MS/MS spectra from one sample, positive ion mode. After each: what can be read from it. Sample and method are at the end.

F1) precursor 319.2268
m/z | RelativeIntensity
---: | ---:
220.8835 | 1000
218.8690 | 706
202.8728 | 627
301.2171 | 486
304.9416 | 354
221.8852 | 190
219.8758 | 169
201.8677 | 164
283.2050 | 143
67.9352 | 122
Precursor loses H2O to 301.2171, 2 H2O to 283.2050. No confident formula. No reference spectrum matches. Eluted at 12.5 min. Collision energy 32.

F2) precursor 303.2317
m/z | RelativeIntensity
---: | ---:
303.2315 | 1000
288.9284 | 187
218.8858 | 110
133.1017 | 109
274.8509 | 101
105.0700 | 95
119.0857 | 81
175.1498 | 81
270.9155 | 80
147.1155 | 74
Composition C20H31O2+; not identified further. Eluted at 12.5 min. Collision energy 32.

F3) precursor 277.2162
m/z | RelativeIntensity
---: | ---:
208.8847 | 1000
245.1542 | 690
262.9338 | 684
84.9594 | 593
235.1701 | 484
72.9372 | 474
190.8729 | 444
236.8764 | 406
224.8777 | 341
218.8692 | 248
Composition C18H29O2+; not identified further. A better scan would help confirm this. The spectrum may be mixed. Eluted at 12.5 min. Collision energy 32.

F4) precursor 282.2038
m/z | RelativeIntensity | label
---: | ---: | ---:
250.1782 | 1000 | C13H25NNaO2+ loss of CH4O
282.2057 | 946 | C14H29NNaO3+ precursor
84.9592 | 59 | 
253.8808 | 45 | 
250.2387 | 35 | 
225.8888 | 32 | 
[M+Na]+ of C14H29NO3; best candidate, uncertain: N,N-bis(2-hydroxyethyl)decanamide, CCCCCCCCCC(=O)N(CCO)CCO. Class: Fatty Acyls. Another ion of the same compound would help confirm this. Eluted at 12.5 min. Collision energy 32.

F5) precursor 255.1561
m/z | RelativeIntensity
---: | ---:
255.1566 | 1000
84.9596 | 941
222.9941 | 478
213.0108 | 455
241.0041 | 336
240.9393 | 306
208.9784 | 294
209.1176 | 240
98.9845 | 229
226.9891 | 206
Tentative composition C12H24NaO4+. This spectrum alone may not be enough to confirm it. Some main peaks are unassigned, so the spectrum may be mixed. Eluted at 12.5 min. Collision energy 32.

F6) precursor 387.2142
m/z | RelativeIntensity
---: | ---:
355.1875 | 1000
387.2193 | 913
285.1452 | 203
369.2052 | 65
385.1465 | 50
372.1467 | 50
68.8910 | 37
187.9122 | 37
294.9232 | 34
Precursor loses CH4O to 355.1875. Ranked ion formulas (unconfirmed): C21H32NaO5+, score 0.08. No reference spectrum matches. Eluted at 12.5 min. Collision energy 32.

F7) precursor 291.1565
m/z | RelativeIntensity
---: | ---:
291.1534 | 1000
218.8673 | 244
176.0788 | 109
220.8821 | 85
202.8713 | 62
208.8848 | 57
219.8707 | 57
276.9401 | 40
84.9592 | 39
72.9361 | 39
Likely inorganic or metal-containing ion. Eluted at 12.5 min. Collision energy 32.

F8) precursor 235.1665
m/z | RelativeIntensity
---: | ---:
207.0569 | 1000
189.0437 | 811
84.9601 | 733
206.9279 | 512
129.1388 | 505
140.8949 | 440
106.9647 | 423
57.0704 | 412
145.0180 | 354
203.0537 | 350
Low-mass fragments fit 129.1388 C7H17N2+, 57.0704 C4H9+. No confident formula. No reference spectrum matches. The spectrum may be mixed. Eluted at 12.6 min. Collision energy 32.

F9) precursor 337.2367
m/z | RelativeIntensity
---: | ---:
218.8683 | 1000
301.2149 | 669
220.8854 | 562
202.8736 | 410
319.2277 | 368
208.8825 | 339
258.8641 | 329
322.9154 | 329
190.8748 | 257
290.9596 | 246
C20H33O4+; most likely C20H32O4 as [M+H]+. No structure assigned. Some main peaks are unassigned, so the spectrum may be mixed. The spectrum may be mixed. Eluted at 12.6 min. Collision energy 32.

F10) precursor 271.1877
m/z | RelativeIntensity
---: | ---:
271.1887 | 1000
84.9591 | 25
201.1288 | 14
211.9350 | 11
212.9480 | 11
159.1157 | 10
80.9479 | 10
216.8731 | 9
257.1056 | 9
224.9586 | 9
Tentative composition C19H25O+. What was isolated is the M+2 isotope of that ion. Eluted at 12.6 min. Collision energy 32.

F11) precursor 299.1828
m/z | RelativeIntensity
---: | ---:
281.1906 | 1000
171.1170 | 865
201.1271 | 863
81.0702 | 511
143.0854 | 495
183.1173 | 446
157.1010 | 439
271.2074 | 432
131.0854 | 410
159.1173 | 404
Low-mass fragments fit 171.1170 C13H15+, 159.1173 C12H15+, 157.1010 C12H13+, 143.0854 C11H11+, 131.0854 C10H11+, 81.0702 C6H9+. No confident formula. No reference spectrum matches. The spectrum may be mixed. Eluted at 12.6 min. Collision energy 32.

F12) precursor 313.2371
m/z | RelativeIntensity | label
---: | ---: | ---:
295.2283 | 1000 | 
299.0613 | 739 | 
277.2170 | 473 | C18H29O2+ loss of 2 H2O
91.0544 | 347 | C7H7+
113.0963 | 305 | C7H13O+
121.1011 | 233 | C9H13+
141.1276 | 227 | C9H17O+
85.1015 | 207 | C6H13+
95.0859 | 182 | C7H11+
99.0809 | 167 | C6H11O+
Composition C18H33O4+; not identified further. Eluted at 12.6 min. Collision energy 32.

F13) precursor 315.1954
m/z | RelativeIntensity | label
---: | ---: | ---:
315.1952 | 1000 | C20H27O3+ precursor
297.1834 | 576 | 
159.0805 | 268 | C11H11O+
301.0613 | 181 | 
257.1532 | 141 | C17H21O2+ loss of C3H6O
279.1739 | 127 | C20H23O+ loss of 2 H2O
199.1115 | 125 | C14H15O+
157.1009 | 112 | C12H13+
171.1171 | 102 | C13H15+
185.0959 | 97 | C13H13O+
Composition C20H27O3+; not identified further. May be an in-source fragment. The spectrum may be mixed. Eluted at 12.6 min. Collision energy 32.

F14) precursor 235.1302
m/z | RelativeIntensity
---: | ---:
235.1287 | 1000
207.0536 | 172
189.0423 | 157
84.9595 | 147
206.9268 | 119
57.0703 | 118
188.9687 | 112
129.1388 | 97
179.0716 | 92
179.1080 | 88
Low-mass fragments fit 129.1388 C7H17N2+, 57.0703 C4H9+. No confident formula. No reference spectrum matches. The spectrum may be mixed. Eluted at 12.6 min. Collision energy 32.

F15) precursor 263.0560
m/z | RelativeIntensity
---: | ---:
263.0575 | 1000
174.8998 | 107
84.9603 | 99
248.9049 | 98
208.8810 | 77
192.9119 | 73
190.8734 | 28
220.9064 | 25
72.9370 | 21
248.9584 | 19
Likely inorganic or metal-containing ion. Eluted at 12.6 min. Collision energy 32.

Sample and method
Species: Homo sapiens
Mass spectrometer: Thermo Q Exactive HF-X Orbitrap
Preparation in this study: Seminal plasma (50 µL) extracted with methanol containing tryptophan-d5, dried, reconstituted in water-methanol; reversed-phase UPLC HSS T3 C18, Q Exactive HF-X Orbitrap.
Material: seminal plasma
Birth outcome: Not-live birth
Clinical group: normal semen quality
Sample: seminal quality: NSQ; chromatography: Reversed phase; Acquity UPLC HSS T3 C18 (100 x 2.1mm, 1.8um)
Title: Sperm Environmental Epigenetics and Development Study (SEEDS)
